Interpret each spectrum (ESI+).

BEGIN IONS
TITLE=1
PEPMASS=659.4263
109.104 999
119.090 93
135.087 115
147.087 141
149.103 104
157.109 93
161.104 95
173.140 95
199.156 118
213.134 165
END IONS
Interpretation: Ion formula C42H59O6+; adduct and structure open. A better scan would help confirm this. Much of the strong signal is not assigned to this ion. Retention 9.9 min.

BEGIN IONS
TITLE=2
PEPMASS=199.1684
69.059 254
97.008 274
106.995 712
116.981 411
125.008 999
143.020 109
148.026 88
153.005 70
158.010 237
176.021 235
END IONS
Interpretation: Ion formula probably C12H23O2+. A better scan would help confirm this. Much of the strong signal is not assigned to this ion. Retention 9.3 min.

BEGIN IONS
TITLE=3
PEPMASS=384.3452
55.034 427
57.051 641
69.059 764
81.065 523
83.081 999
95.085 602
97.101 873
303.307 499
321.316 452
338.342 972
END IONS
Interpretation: Ion formula C23H46NO3+; adduct and structure open. Much of the strong signal is not assigned to this ion. Retention 10.2 min.

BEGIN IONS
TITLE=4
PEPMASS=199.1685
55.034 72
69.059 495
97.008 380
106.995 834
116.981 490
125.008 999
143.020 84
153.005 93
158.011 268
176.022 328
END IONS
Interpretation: Ion formula probably C12H23O2+. A better scan would help confirm this. Much of the strong signal is not assigned to this ion. Retention 9.3 min.

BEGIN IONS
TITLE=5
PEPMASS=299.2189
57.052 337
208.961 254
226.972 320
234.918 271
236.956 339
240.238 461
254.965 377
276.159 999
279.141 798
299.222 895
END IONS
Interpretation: No annotation. Retention 8.3 min.

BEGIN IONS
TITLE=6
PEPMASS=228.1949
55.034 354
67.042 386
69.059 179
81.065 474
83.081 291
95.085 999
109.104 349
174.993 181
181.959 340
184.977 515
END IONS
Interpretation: Ion formula probably C13H26NO2+. Much of the strong signal is not assigned to this ion. Retention 7.3 min.

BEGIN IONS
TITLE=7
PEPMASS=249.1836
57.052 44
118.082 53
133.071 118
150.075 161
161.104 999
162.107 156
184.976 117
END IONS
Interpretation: Ion formula probably C16H25O2+. A better scan would help confirm this. Much of the strong signal is not assigned to this ion. Retention 8.5 min.

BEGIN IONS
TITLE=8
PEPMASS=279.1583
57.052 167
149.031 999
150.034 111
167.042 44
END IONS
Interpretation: C16H23O4+; most likely C16H22O4 as [M+H]+. No structure assigned. Much of the strong signal is not assigned to this ion. Retention 9.1 min.

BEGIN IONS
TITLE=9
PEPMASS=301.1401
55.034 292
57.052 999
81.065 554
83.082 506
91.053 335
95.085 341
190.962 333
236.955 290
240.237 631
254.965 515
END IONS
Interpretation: Ion formula probably C16H22NaO4+. A better scan would help confirm this. Much of the strong signal is not assigned to this ion. Retention 9.1 min.

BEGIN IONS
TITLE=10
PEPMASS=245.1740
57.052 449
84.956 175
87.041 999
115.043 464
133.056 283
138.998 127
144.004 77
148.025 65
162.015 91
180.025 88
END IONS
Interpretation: Ion formula probably C13H25O4+. Much of the strong signal is not assigned to this ion. Retention 8.7 min.

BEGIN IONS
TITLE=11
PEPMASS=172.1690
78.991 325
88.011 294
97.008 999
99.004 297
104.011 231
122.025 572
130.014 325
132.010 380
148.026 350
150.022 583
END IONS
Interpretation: Ion formula probably C10H22NO+. Much of the strong signal is not assigned to this ion. Retention 7.6 min.

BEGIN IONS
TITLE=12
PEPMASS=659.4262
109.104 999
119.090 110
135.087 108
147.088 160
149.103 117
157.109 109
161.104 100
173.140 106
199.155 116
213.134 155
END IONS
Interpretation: Ion formula C42H59O6+; adduct and structure open. A better scan would help confirm this. Much of the strong signal is not assigned to this ion. Retention 9.9 min.

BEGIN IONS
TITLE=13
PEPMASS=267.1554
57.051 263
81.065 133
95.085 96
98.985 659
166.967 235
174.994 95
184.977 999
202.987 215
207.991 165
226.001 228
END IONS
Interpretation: Ion formula C13H24NaO4+; adduct and structure open. Another ion of the same compound would help confirm this. Much of the strong signal is not assigned to this ion. Retention 8.7 min.

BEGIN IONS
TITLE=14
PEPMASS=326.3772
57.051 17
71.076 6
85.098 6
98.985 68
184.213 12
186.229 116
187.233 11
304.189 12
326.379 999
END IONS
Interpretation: Ion formula probably C22H48N+. A better scan would help confirm this. Retention 8.9 min.

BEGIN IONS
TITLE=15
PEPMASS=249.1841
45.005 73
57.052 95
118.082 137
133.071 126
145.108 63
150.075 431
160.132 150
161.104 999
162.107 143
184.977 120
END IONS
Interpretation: Ion formula probably C16H25O2+. A better scan would help confirm this. Much of the strong signal is not assigned to this ion. Retention 8.6 min.

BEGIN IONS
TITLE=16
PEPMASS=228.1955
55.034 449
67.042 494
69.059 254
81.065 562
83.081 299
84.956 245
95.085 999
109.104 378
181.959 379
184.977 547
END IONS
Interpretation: Ion formula probably C13H26NO2+. Much of the strong signal is not assigned to this ion. Retention 7.4 min.

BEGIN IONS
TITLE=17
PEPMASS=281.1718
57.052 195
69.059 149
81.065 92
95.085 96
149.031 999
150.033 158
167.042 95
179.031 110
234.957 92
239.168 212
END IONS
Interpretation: Ion formula probably C14H26NaO4+. Another ion of the same compound would help confirm this. Much of the strong signal is not assigned to this ion. Retention 9.0 min.

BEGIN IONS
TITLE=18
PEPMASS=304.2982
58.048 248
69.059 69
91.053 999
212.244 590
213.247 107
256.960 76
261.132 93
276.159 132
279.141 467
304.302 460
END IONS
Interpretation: Ion formula probably C21H38N+. Much of the strong signal is not assigned to this ion. Retention 8.3 min.

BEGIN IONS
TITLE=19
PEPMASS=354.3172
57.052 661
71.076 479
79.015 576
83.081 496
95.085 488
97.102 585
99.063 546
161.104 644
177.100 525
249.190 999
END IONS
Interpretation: By mass alone: 97.102 C7H13+, 95.085 C7H11+. Retention 10.4 min.

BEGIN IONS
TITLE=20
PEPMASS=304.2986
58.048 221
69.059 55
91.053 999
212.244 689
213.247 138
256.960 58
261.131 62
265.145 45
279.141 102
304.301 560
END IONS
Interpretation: Ion formula probably C21H38N+. Much of the strong signal is not assigned to this ion. Retention 8.2 min.

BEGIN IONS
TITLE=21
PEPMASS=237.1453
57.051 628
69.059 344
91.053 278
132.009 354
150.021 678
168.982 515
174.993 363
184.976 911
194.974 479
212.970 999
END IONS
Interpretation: Unknown. Retention 8.1 min.

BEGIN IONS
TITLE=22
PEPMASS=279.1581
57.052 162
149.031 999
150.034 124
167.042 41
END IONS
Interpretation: Ion formula probably C16H23O4+. A better scan would help confirm this. Much of the strong signal is not assigned to this ion. Retention 9.1 min.

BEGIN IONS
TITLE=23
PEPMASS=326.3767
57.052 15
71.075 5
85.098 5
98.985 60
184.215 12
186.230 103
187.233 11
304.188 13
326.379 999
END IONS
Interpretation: Ion formula C22H48N+; adduct and structure open. A better scan would help confirm this. Retention 8.9 min.

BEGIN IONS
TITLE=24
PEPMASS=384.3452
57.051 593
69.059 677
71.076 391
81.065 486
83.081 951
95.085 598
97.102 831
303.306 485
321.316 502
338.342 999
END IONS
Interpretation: Ion formula C23H46NO3+; adduct and structure open. Much of the strong signal is not assigned to this ion. Retention 10.2 min.

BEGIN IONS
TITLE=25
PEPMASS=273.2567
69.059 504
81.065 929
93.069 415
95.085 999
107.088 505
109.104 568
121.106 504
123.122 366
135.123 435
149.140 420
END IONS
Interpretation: Ion formula probably C20H33+. Much of the strong signal is not assigned to this ion. Retention 9.6 min.

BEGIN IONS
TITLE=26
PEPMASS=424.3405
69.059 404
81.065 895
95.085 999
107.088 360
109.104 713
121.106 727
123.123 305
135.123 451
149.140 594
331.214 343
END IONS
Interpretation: Ion formula C25H46NO4+; adduct and structure open. Much of the strong signal is not assigned to this ion. Retention 10.1 min.

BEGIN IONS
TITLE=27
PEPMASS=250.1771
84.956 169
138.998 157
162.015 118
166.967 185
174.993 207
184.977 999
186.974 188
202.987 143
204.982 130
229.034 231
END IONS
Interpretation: Ion formula C13H25NNaO2+; adduct and structure open. Another ion of the same compound would help confirm this. Much of the strong signal is not assigned to this ion. Retention 7.3 min.

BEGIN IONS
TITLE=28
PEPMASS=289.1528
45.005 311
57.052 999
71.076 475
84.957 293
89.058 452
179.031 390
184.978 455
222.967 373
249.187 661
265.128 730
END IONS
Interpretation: Ion formula C12H27NaO4P+; adduct and structure open. Another ion of the same compound would help confirm this. Much of the strong signal is not assigned to this ion. Retention 8.5 min.

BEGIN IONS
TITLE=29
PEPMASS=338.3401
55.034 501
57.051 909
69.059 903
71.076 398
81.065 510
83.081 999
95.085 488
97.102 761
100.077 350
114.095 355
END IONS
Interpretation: Ion formula C22H44NO+; adduct and structure open. Much of the strong signal is not assigned to this ion. Retention 10.6 min.

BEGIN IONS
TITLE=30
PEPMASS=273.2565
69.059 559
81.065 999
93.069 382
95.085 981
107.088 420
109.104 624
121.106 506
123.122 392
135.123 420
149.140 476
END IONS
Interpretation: Ion formula probably C20H33+. Much of the strong signal is not assigned to this ion. Retention 9.7 min.

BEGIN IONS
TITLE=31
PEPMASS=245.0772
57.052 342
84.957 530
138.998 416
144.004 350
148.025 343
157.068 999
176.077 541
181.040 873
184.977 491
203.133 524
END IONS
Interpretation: Ion formula probably C12H14NaO4+. A better scan would help confirm this. Much of the strong signal is not assigned to this ion. Retention 7.7 min.

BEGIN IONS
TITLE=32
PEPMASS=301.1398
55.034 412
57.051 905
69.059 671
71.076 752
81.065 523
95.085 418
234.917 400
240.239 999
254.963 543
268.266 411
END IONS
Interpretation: Ion formula probably C16H22NaO4+. A better scan would help confirm this. Much of the strong signal is not assigned to this ion. Retention 9.1 min.

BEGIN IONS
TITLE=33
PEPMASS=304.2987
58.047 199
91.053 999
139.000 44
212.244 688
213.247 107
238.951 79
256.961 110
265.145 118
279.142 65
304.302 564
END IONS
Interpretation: Ion formula probably C21H38N+. Much of the strong signal is not assigned to this ion. Retention 8.2 min.

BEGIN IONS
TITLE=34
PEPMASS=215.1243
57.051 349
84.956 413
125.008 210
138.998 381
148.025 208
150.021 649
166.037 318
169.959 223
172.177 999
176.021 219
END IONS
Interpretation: Not annotated. Retention 9.9 min.

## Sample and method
Sample origin: Taonia atomaria
MS platform: LCMS-qTOF
Preparation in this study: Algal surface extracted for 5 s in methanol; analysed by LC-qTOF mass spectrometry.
Extract: methanol, 5 s surface dip
Material: algal surface extract
Dataset: Taonia atomaria EMPREINTES project
